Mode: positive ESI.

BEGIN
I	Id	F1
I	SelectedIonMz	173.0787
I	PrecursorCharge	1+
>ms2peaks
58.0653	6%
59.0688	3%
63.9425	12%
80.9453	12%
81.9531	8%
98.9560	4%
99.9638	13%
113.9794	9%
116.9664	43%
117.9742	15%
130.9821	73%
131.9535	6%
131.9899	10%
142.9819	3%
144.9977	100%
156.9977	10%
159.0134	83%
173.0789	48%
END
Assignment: Tentative composition C6H14NaO4+. Much of the strong signal is not assigned to this ion. RT 32.3 min.

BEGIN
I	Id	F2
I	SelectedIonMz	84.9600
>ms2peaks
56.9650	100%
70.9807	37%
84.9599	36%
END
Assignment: Likely calcium adduct ion: CaCHO2+. RT 32.0 min.

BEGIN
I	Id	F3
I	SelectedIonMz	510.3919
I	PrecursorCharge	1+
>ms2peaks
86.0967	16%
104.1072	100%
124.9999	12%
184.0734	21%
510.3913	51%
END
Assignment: Probably LPC O-18:0, C26H56NO6P, as [M+H]+. RT 32.3 min.
Fragment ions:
86.0967: C5H12N+
104.1072: C5H14NO+
124.9999: C2H6O4P+
184.0734: C5H15NO4P+
510.3913: precursor

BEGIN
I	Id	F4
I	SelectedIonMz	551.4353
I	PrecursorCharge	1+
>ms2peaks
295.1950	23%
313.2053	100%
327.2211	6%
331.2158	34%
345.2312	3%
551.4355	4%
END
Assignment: Tentative formulas, best first: C32H60N2O3P+, score 0.11. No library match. RT 32.2 min.

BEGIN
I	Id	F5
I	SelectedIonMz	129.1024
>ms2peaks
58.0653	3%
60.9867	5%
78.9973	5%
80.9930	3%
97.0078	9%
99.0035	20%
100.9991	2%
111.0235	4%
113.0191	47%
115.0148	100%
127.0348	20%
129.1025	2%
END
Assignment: The ion is C6H13N2O+. May be an in-source fragment. Much of the strong signal is not assigned to this ion. RT 32.5 min.

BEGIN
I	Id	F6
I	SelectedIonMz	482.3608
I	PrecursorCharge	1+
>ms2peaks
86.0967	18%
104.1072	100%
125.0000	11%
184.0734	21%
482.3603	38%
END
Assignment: Probably LPC O-16:0, C24H52NO6P, as [M+H]+. RT 31.5 min.
Fragment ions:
86.0967: C5H12N+
104.1072: C5H14NO+
125.0000: C2H6O4P+
184.0734: C5H15NO4P+
482.3603: precursor

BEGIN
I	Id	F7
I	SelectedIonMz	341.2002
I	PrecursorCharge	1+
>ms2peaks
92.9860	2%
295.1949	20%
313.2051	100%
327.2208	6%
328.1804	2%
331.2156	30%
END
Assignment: Losses from the precursor: CO to 313.2051, CH2O2 to 295.1949. No formula scored well. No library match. RT 32.2 min.

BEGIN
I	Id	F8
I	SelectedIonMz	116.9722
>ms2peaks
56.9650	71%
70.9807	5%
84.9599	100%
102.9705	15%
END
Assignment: Reads as inorganic or metal-containing ion. RT 32.5 min.

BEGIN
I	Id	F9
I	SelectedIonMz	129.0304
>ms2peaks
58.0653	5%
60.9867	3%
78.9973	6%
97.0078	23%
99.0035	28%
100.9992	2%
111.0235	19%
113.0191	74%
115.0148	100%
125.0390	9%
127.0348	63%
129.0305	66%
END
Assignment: Likely magnesium adduct ion: MgC6H5N2+. RT 32.6 min.

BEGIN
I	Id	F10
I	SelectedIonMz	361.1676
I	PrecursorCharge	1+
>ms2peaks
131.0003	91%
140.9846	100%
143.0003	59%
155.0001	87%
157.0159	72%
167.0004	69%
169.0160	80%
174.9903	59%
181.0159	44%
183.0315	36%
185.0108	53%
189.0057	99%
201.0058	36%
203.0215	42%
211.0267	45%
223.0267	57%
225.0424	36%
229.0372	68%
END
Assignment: Likely nickel adduct ion: NiC17H34NOCl+. RT 31.6 min.

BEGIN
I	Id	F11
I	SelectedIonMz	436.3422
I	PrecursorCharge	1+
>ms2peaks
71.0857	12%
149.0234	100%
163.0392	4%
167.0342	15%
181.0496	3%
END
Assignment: Ion C26H46NO4+, likely [M+NH4]+ of C26H42O4; structure open. Class: Benzene and substituted derivatives. RT 32.4 min.
Structure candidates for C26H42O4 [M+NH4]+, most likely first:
Dinonyl phthalate, CCCCCCCCCOC(=O)c1ccccc1C(=O)OCCCCCCCCC, p=11%
Octyl decyl phthalate, CCCCCCCCCCOC(=O)c1ccccc1C(=O)OCCCCCCCC, p=5%
1-O-heptyl 2-O-undecyl benzene-1,2-dicarboxylate, CCCCCCCCCCCOC(=O)c1ccccc1C(=O)OCCCCCCC, p=4%
bis(2-ethylheptyl) benzene-1,2-dicarboxylate, CCCCCC(CC)COC(=O)c1ccccc1C(=O)OCC(CC)CCCCC, p=3%
other, p=77%
Fragment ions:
71.0857: C5H11+
149.0234: C8H5O3+
167.0342: C8H7O4+

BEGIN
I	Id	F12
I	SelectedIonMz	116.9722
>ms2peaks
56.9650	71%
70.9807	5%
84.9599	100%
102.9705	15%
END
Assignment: Reads as inorganic or metal-containing ion. RT 31.9 min.

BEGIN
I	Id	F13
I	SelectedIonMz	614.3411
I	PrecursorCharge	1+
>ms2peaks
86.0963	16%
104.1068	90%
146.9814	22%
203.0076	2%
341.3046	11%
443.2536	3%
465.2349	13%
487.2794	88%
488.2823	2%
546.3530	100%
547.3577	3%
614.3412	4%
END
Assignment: No formula scored well. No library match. RT 31.8 min.

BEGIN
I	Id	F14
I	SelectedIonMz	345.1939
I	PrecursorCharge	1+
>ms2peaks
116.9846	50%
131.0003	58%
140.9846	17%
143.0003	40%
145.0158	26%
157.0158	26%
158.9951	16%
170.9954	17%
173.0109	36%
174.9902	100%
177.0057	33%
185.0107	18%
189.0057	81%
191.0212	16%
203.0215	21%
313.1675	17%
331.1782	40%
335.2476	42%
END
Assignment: Losses from the precursor: CH4O to 313.1675. No formula scored well. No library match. RT 32.2 min.

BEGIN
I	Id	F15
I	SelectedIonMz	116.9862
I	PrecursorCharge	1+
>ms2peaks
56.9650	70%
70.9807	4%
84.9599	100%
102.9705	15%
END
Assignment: Reads as inorganic or metal-containing ion. RT 32.0 min.

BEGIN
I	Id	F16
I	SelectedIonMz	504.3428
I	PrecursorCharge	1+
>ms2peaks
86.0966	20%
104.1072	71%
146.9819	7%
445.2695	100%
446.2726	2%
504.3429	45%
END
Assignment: Tentatively the lipid LPC O-16:0 (C24H52NO6P, [M+Na]+). RT 31.5 min.
Fragment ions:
86.0966: C5H12N+
104.1072: C5H14NO+
146.9819: C2H5NaO4P+
445.2695: C21H43NaO6P+ loss of C3H9N
504.3429: precursor

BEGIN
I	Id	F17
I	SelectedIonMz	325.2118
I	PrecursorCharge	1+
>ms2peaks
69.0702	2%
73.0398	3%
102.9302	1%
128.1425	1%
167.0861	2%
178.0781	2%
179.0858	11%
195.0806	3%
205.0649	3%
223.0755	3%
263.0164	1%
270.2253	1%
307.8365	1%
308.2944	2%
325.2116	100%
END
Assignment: Tentative formulas, best first: C17H29N2O4+, score 0.12. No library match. RT 31.7 min.

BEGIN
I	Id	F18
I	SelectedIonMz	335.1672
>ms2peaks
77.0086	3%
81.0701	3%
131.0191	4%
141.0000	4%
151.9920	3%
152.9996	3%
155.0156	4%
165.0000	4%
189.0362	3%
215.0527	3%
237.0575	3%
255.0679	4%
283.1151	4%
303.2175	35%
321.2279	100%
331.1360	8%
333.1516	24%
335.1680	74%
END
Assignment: Likely iron adduct ion: FeC18H31O2+. RT 31.7 min.

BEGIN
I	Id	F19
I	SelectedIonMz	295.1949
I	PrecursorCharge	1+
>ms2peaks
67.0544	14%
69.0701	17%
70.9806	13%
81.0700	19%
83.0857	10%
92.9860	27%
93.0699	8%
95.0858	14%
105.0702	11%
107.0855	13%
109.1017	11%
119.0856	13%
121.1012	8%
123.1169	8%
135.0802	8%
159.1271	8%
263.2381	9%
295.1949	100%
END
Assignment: No formula scored well. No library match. RT 32.2 min.

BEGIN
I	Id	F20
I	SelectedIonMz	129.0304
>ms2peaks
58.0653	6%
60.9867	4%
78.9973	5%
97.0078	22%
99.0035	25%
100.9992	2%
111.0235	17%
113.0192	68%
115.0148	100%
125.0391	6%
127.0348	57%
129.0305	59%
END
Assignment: Likely magnesium adduct ion: MgC6H5N2+. RT 31.7 min.

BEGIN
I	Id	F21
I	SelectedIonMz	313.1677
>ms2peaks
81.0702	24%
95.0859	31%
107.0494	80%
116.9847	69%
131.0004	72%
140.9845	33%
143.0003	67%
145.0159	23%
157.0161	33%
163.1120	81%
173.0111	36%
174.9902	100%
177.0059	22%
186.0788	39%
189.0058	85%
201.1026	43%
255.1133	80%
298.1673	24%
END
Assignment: No formula scored well. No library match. RT 32.2 min.

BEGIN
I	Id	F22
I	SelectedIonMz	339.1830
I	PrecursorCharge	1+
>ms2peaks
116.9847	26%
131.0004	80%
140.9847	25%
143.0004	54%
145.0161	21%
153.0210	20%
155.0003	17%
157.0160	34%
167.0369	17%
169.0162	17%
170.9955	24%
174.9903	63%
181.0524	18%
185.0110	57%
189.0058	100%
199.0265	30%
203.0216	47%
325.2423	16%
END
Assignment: Likely nickel adduct ion: NiC18H33O2+. RT 32.4 min.

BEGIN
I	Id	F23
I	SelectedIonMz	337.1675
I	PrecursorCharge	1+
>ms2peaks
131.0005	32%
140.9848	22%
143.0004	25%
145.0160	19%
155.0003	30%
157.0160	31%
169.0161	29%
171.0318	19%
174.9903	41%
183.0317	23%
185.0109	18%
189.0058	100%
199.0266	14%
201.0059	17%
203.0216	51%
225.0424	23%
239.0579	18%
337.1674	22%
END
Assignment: Reads as metal adduct ion. RT 31.7 min.

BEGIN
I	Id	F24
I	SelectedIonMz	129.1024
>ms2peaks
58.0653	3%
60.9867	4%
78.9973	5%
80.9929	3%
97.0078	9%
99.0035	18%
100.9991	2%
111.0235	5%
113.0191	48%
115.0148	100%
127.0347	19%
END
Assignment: The ion is C6H13N2O+. May be an in-source fragment. Much of the strong signal is not assigned to this ion. RT 31.9 min.

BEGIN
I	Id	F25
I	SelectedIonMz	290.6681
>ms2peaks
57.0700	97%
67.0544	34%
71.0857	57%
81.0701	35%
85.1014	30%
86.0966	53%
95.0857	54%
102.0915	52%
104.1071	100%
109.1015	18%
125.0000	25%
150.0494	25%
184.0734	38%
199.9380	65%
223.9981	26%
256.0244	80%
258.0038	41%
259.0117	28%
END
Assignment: No formula scored well. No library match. RT 31.8 min.

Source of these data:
Species: Mus musculus
Instrument: Orbitrap ID-X
Preparation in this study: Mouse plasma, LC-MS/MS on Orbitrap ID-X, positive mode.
Treatment: Bothrops atrox venom
Material: plasma
Time: 1 h
Method: positive mode, Orbitrap ID-X
Data set: Snake Metabolomics bothrops Daboia
Repository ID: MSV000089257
